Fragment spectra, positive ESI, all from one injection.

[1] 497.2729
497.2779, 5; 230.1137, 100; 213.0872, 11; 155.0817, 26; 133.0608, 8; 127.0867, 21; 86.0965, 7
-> [M+H]+ of C22H36N6O7; a weak lead is CCC(C)C(NC(=O)C1CCCN1C(=O)CN)C(=O)N1CCCC1C(=O)NC(CC(N)=O)C(=O)O or something close to it. (p = 0.52). RT = 83 s.
Annotated peaks: 86.0965 C5H12N+; 127.0867 C6H11N2O+; 133.0608 C4H9N2O3+; 155.0817 C7H11N2O2+; 230.1137 C9H16N3O4+; 497.2779 C22H37N6O7+ (precursor)
Ranked candidates for C22H36N6O7 [M+H]+: CCC(C)C(NC(=O)C1CCCN1C(=O)CN)C(=O)N1CCCC1C(=O)NC(CC(N)=O)C(=O)O 0.30; CC(C)CC(NC(=O)C1CCCN1C(=O)CN)C(=O)N1CCCC1C(=O)NC(CC(N)=O)C(=O)O (in silico) 0.10; something else 0.60

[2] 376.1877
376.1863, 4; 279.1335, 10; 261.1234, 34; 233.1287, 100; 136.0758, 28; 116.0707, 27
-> [M+H]+ of C19H25N3O5; probably Pro-Tyr-Pro, O=C(NC(Cc1ccc(O)cc1)C(=O)N1CCCC1C(=O)O)C1CCCN1 or a near isomer. (p = 0.73). RT = 78 s.
Annotated peaks: 116.0707 C5H10NO2+; 136.0758 C8H10NO+; 233.1287 C13H17N2O2+; 261.1234 C14H17N2O3+; 279.1335 C14H19N2O4+ (loss of C5H7NO); 376.1863 C19H26N3O5+ (precursor)
Ranked candidates for C19H25N3O5 [M+H]+: Pro-Tyr-Pro, O=C(NC(Cc1ccc(O)cc1)C(=O)N1CCCC1C(=O)O)C1CCCN1 0.73; something else 0.27

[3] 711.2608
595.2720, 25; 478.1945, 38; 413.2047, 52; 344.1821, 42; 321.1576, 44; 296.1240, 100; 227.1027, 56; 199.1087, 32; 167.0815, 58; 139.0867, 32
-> Ranked ion formulas (unconfirmed): C32H43N2O16+ (score 0.10, explains 98%). RT = 78 s

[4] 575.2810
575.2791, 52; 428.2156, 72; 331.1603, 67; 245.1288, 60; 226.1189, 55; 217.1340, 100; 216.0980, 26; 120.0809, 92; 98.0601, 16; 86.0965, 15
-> [M+H]+ of C27H38N6O8; probably NC(=O)CCC(NC(=O)C1CCCN1C(=O)C1CCCN1C(=O)C(N)Cc1ccccc1)C(=O)NC(CO)C(=O)O or a near isomer. (p = 0.74). RT = 76 s.
Annotated peaks: 86.0965 C5H12N+; 98.0601 C5H8NO+; 120.0809 C8H10N+; 216.0980 C8H14N3O4+; 217.1340 C13H17N2O+; 226.1189 C10H16N3O3+; 245.1288 C14H17N2O2+; 575.2791 C27H39N6O8+ (precursor)
Ranked candidates for C27H38N6O8 [M+H]+: NC(=O)CCC(NC(=O)C1CCCN1C(=O)C1CCCN1C(=O)C(N)Cc1ccccc1)C(=O)NC(CO)C(=O)O 0.74; something else 0.26

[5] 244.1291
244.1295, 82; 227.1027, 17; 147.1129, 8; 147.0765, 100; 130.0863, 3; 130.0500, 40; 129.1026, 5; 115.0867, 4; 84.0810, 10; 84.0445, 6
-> [M+H]+ of C10H17N3O4; a weak lead is Pro-Gln, NC(=O)CCC(NC(=O)C1CCCN1)C(=O)O or something close to it. (p = 0.67). RT = 74 s.
Annotated peaks: 84.0445 C4H6NO+; 84.0810 C5H10N+; 129.1026 C6H13N2O+; 130.0500 C5H8NO3+; 147.0765 C5H11N2O3+ (loss of C5H7NO); 147.1129 C6H15N2O2+ (loss of C4H3NO2); 227.1027 C10H15N2O4+ (loss of NH3); 244.1295 C10H18N3O4+ (precursor)
Ranked candidates for C10H17N3O4 [M+H]+: Pro-Gln, NC(=O)CCC(NC(=O)C1CCCN1)C(=O)O 0.67; something else 0.33

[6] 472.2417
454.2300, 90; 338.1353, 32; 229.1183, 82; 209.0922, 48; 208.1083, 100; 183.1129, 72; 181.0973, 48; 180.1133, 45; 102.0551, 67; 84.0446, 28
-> Ion formula probably C20H34N5O8+. A better scan would help confirm this. (p = 0.65). RT = 76 s.
Annotated peaks: 84.0446 C4H6NO+; 102.0551 C4H8NO2+; 180.1133 C9H14N3O+; 181.0973 C9H13N2O2+; 183.1129 C9H15N2O2+; 208.1083 C10H14N3O2+; 209.0922 C10H13N2O3+; 229.1183 C10H17N2O4+; 338.1353 C15H20N3O6+; 454.2300 C20H32N5O7+ (loss of H2O)

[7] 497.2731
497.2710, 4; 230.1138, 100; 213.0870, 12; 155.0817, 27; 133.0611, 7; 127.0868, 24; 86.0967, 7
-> [M+H]+ of C22H36N6O7; a weak lead is CCC(C)C(NC(=O)C1CCCN1C(=O)CN)C(=O)N1CCCC1C(=O)NC(CC(N)=O)C(=O)O or something close to it. Class: Polypeptides. (p = 0.52). RT = 77 s.
Annotated peaks: 86.0967 C5H12N+; 127.0868 C6H11N2O+; 133.0611 C4H9N2O3+; 155.0817 C7H11N2O2+; 230.1138 C9H16N3O4+; 497.2710 C22H37N6O7+ (precursor)
Ranked candidates for C22H36N6O7 [M+H]+: CCC(C)C(NC(=O)C1CCCN1C(=O)CN)C(=O)N1CCCC1C(=O)NC(CC(N)=O)C(=O)O 0.30; CC(C)CC(NC(=O)C1CCCN1C(=O)CN)C(=O)N1CCCC1C(=O)NC(CC(N)=O)C(=O)O (in silico) 0.10; something else 0.60

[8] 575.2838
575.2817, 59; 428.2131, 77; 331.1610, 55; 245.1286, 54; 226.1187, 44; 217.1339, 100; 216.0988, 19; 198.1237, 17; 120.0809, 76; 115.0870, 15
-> [M+H]+ of C27H38N6O8; a weak lead is NC(=O)CCC(NC(=O)C1CCCN1C(=O)C1CCCN1C(=O)C(N)Cc1ccccc1)C(=O)NC(CO)C(=O)O or something close to it. A better scan would help confirm this. (p = 0.65). RT = 75 s.
Annotated peaks: 115.0870 C5H11N2O+; 120.0809 C8H10N+; 198.1237 C9H16N3O2+; 216.0988 C8H14N3O4+; 217.1339 C13H17N2O+; 226.1187 C10H16N3O3+; 245.1286 C14H17N2O2+; 331.1610 C13H23N4O6+; 428.2131 C18H30N5O7+; 575.2817 C27H39N6O8+ (precursor)
Ranked candidates for C27H38N6O8 [M+H]+: NC(=O)CCC(NC(=O)C1CCCN1C(=O)C1CCCN1C(=O)C(N)Cc1ccccc1)C(=O)NC(CO)C(=O)O 0.65; something else 0.35

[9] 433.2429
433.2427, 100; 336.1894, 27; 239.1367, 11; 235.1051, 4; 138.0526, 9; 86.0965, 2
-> [M+Na]+ of C20H34N4O5; a weak lead is CC(C)C(N)C(=O)NC(C(=O)N1CCCC1C(=O)N1CCCC1C(=O)O)C(C)C or something close to it. Class: Polypeptides. (p = 0.67). RT = 78 s.
Annotated peaks: 86.0965 C5H12N+; 433.2427 C20H34N4NaO5+ (precursor)
Ranked candidates for C20H34N4O5 [M+Na]+: CC(C)C(N)C(=O)NC(C(=O)N1CCCC1C(=O)N1CCCC1C(=O)O)C(C)C 0.67; something else 0.33

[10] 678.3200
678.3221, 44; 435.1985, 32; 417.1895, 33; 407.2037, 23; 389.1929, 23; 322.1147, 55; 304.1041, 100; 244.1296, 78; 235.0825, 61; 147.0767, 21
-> Ion formula probably C29H44N9O10+. (p = 0.85). RT = 80 s.
Annotated peaks: 147.0767 C5H11N2O3+; 678.3221 C29H44N9O10+ (precursor)

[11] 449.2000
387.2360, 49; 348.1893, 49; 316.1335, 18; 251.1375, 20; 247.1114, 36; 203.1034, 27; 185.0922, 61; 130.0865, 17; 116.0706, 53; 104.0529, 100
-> Likely formula C19H30N4O7 ([M+Na]+, ion C19H30N4NaO7+). A better scan would help confirm this. (p = 0.79). RT = 81 s.
Annotated peaks: 116.0706 C5H10NO2+; 130.0865 C6H12NO2+
Ranked candidates for C19H30N4O7 [M+Na]+: CC(C)C(NC(=O)C1CCCN1C(=O)C(NC(=O)C1CCC(=O)N1)C(C)O)C(=O)O (in silico) 0.11; something else 0.89

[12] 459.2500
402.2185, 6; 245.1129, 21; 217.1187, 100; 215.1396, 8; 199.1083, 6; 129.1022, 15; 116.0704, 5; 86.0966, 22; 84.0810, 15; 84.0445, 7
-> Small ions: 116.0704 C5H10NO2+, 86.0966 C5H12N+, 84.0810 C5H10N+, 84.0445 C4H6NO+. Commonly read as 86.0966 (leucine or isoleucine immonium), though other structures fit. Ranked ion formulas (unconfirmed): C25H35N2O6+ (score 0.20, explains 93%). RT = 79 s

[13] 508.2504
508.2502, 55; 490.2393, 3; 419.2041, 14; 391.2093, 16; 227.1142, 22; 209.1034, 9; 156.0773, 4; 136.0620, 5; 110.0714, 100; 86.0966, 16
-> Likely formula C22H33N7O7 ([M+H]+, ion C22H34N7O7+). A better scan would help confirm this. (p = 0.88). RT = 82 s.
Annotated peaks: 86.0966 C5H12N+; 110.0714 C5H8N3+; 156.0773 C6H10N3O2+; 391.2093 C18H27N6O4+; 419.2041 C19H27N6O5+ (loss of C3H7NO2); 508.2502 C22H34N7O7+ (precursor)
Ranked candidates for C22H33N7O7 [M+H]+: CCC(C)C(NC(=O)CNC(=O)C1CCC(=O)N1)C(=O)NC(Cc1cnc[nH]1)C(=O)NC(C)C(=O)O (in silico) 0.17; something else 0.83

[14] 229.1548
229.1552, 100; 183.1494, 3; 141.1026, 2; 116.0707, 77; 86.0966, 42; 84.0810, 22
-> [M+H]+ of C11H20N2O3; a weak lead is H-Ile-Pro-OH, CCC(C)C(N)C(=O)N1CCCC1C(=O)O or something close to it. Class: Carboxylic acids and derivatives. (p = 0.50). RT = 74 s.
Annotated peaks: 84.0810 C5H10N+; 86.0966 C5H12N+; 116.0707 C5H10NO2+; 229.1552 C11H21N2O3+ (precursor)
Ranked candidates for C11H20N2O3 [M+H]+: H-Ile-Pro-OH, CCC(C)C(N)C(=O)N1CCCC1C(=O)O 0.18; Leucylproline, CC(C)CC(N)C(=O)N1CCCC1C(=O)O 0.14; something else 0.68

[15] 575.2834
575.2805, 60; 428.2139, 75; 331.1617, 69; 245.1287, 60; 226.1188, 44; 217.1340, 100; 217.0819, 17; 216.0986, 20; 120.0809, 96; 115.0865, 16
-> [M+H]+ of C27H38N6O8; probably NC(=O)CCC(NC(=O)C1CCCN1C(=O)C1CCCN1C(=O)C(N)Cc1ccccc1)C(=O)NC(CO)C(=O)O or a near isomer. (p = 0.78). RT = 80 s.
Annotated peaks: 115.0865 C5H11N2O+; 120.0809 C8H10N+; 216.0986 C8H14N3O4+; 217.1340 C13H17N2O+; 226.1188 C10H16N3O3+; 245.1287 C14H17N2O2+; 331.1617 C13H23N4O6+; 428.2139 C18H30N5O7+; 575.2805 C27H39N6O8+ (precursor)
Ranked candidates for C27H38N6O8 [M+H]+: NC(=O)CCC(NC(=O)C1CCCN1C(=O)C1CCCN1C(=O)C(N)Cc1ccccc1)C(=O)NC(CO)C(=O)O 0.78; something else 0.22

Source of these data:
Organism or sample type: Bacillus subtilis
MS platform: Q Exactive
Study design: Bacillus subtilis ALBA01 was compared before (pre-ST) and after (post-ST) coculture with the soil fungus Setophoma terrestris, along with a B. subtilis 3610 wild type and a surfactin (srfAA) knockout. Cells and cell-free supernatants were profiled by LC-MS/MS to find metabolite differences, notably lipopeptides.
This injection: medium: LB
Title: Bacilus subtilis fungus interaction II
Keywords: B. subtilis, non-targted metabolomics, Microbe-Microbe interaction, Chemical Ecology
